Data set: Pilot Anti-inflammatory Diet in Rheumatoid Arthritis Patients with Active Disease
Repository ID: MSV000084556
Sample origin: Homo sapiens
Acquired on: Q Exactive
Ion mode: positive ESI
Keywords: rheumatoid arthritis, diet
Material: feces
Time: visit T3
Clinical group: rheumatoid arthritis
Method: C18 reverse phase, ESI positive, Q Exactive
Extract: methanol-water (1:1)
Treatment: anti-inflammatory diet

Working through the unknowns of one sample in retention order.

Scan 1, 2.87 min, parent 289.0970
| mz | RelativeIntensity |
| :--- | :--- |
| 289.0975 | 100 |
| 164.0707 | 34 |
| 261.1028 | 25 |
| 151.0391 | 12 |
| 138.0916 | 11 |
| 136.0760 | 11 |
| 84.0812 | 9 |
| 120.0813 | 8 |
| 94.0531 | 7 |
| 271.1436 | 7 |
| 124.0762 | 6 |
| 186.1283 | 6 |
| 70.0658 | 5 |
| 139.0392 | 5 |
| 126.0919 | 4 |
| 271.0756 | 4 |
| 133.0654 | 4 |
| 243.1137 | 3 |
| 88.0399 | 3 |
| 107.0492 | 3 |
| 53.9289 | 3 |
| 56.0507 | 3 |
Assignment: Tentative composition C18H13N2O2+.

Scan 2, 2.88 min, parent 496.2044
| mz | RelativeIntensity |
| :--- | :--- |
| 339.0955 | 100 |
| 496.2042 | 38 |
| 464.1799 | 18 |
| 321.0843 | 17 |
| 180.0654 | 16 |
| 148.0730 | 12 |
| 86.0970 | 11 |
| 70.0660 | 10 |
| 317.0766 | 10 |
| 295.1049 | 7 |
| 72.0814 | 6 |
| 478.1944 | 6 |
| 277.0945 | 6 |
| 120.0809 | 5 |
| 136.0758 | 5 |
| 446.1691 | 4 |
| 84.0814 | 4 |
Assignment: Tentative composition C24H31N3NaO7+. A better scan would help confirm this. Confidence 0.68.
Peaks:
- m/z 496.2042 precursor
- m/z 478.1944 C24H29N3NaO6+ (loss of H2O)
- m/z 464.1799 C23H27N3NaO6+ (loss of CH4O)
- m/z 339.0955 C16H16N2NaO5+
- m/z 321.0843 C16H14N2NaO4+
- m/z 317.0766 C15H13N2O6+
- m/z 295.1049 C15H16N2NaO3+
- m/z 277.0945 C15H14N2NaO2+
- m/z 180.0654 C9H10NO3+
- m/z 148.0730 C7H11NNaO+
- m/z 136.0758 C8H10NO+
- m/z 120.0809 C8H10N+
- m/z 86.0970 C5H12N+
- m/z 84.0814 C5H10N+
- m/z 72.0814 C4H10N+
- m/z 70.0660 C4H8N+

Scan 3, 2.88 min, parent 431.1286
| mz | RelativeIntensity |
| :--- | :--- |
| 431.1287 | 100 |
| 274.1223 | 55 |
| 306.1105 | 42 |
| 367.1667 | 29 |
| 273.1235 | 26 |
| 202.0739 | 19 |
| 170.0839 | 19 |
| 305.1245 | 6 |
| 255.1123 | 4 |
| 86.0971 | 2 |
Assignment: Tentative composition C22H19N6O2S+. Confidence 0.57.
Peaks:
- m/z 431.1287 precursor
- m/z 367.1667 C22H19N6+ (loss of O2S)
- m/z 306.1105 C17H14N4O2+•
- m/z 274.1223 C19H16NO+
- m/z 255.1123 C15H15N2O2+
- m/z 202.0739 C11H10N2O2+•
- m/z 170.0839 C11H10N2+•
Candidates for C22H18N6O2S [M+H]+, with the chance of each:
- 0.16 O=S(=O)(Nc1ccccn1)c1ccc(N=Nc2ccc(Nc3ccncc3)cc2)cc1 (in silico)
- 0.84 not listed
